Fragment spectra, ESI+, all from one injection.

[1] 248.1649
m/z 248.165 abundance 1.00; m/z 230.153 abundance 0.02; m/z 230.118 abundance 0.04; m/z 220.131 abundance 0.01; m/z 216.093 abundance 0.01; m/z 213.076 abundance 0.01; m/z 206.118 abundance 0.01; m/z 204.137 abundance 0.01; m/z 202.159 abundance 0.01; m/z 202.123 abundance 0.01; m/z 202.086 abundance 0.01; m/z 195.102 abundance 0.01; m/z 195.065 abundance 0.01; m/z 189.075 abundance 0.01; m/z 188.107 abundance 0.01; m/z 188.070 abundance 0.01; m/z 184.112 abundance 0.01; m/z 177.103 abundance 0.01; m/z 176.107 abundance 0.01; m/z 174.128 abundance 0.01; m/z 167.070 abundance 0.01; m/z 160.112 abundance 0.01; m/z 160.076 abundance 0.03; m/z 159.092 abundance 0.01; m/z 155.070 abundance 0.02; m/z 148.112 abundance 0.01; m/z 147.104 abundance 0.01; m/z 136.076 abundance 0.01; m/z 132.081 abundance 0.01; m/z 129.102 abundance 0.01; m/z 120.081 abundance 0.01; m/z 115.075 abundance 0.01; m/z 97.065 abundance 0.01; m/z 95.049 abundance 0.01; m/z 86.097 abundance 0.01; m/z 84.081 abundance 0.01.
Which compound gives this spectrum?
Best ion formula, uncertain: C15H22NO2+. (p = 0.83). Elutes at 0.7 min.
Peak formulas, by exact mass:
  84.081 C5H10N+ loss of C10H12O2
  86.097 C5H12N+ loss of C10H10O2
  95.049 C6H7O+ loss of C9H15NO
  97.065 C6H9O+ loss of C9H13NO
  115.075 C6H11O2+ loss of C9H11N
  120.081 C8H10N+ loss of C7H12O2
  132.081 C9H10N+ loss of C6H12O2
  136.076 C8H10NO+ loss of C7H12O
  147.104 C10H13N+•
  148.112 C10H14N+ loss of C5H8O2
  160.076 C10H10NO+ loss of C5H12O
  160.112 C11H14N+ loss of C4H8O2
  174.128 C12H16N+ loss of C3H6O2
  176.107 C11H14NO+ loss of C4H8O
  184.112 C13H14N+ loss of C2H8O2
  188.107 C12H14NO+ loss of C3H8O
  202.123 C13H16NO+ loss of C2H6O
  202.159 C14H20N+ loss of CH2O2
  204.137 C13H18NO+ loss of C2H4O
  206.118 C12H16NO2+ loss of C3H6
  230.153 C15H20NO+ loss of H2O
  248.165 C15H22NO2+ (precursor)

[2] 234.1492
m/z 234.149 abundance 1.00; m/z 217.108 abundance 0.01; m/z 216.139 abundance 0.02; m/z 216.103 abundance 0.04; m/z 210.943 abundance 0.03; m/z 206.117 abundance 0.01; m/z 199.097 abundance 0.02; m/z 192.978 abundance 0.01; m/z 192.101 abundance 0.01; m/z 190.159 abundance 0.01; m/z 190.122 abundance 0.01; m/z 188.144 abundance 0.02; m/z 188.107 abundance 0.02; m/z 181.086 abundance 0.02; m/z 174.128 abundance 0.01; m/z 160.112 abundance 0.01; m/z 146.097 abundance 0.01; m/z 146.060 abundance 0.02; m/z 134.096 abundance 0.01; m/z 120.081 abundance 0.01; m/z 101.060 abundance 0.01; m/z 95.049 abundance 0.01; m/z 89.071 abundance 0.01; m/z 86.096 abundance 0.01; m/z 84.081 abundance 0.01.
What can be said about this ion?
Ion formula C14H20NO2+; adduct and structure open. A better scan would help confirm this. (p = 0.96). Elutes at 0.7 min.
Peak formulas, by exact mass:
  84.081 C5H10N+ loss of C9H10O2
  86.096 C5H12N+ loss of C9H8O2
  95.049 C6H7O+ loss of C8H13NO
  101.060 C5H9O2+ loss of C9H11N
  120.081 C8H10N+ loss of C6H10O2
  134.096 C9H12N+ loss of C5H8O2
  146.060 C9H8NO+ loss of C5H12O
  146.097 C10H12N+ loss of C4H8O2
  160.112 C11H14N+ loss of C3H6O2
  174.128 C12H16N+ loss of C2H4O2
  188.107 C12H14NO+ loss of C2H6O
  188.144 C13H18N+ loss of CH2O2
  190.122 C12H16NO+ loss of C2H4O
  190.159 C13H20N+ loss of CO2
  192.101 C11H14NO2+ loss of C3H6
  206.117 C12H16NO2+ loss of C2H4
  216.139 C14H18NO+ loss of H2O
  234.149 C14H20NO2+ (precursor)

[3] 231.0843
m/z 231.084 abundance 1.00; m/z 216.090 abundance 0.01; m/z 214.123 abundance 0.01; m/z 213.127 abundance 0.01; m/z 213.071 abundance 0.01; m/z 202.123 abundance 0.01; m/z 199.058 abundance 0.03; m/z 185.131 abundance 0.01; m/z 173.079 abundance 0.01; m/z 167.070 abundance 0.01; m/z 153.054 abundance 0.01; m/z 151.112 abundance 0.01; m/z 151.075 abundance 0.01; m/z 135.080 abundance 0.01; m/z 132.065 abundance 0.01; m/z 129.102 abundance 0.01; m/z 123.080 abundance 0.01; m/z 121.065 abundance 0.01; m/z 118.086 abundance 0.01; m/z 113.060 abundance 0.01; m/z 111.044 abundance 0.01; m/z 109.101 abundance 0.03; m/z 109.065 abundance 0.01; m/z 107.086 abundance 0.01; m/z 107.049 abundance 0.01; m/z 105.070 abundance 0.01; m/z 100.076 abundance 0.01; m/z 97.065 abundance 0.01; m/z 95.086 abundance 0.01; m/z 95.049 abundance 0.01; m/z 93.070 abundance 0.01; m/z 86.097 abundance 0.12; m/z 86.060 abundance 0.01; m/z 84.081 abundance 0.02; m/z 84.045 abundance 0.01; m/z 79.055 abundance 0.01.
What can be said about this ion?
Neutral losses: CH4O to 199.058. Small ions: 153.054 C8H9O3+, 121.065 C8H9O+, 113.060 C6H9O2+, 107.086 C8H11+, 107.049 C7H7O+, 105.070 C8H9+, 100.076 C5H10NO+, 95.049 C6H7O+, 93.070 C7H9+, 86.060 C4H8NO+, 84.081 C5H10N+, 84.045 C4H6NO+, 79.055 C6H7+. Often a marker: 84.081 (lysine or pipecolate immonium); isomers are possible. Elutes at 0.7 min.

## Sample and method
Source given for the study: environmental samples
Mass spectrometer: Q Exactive
Study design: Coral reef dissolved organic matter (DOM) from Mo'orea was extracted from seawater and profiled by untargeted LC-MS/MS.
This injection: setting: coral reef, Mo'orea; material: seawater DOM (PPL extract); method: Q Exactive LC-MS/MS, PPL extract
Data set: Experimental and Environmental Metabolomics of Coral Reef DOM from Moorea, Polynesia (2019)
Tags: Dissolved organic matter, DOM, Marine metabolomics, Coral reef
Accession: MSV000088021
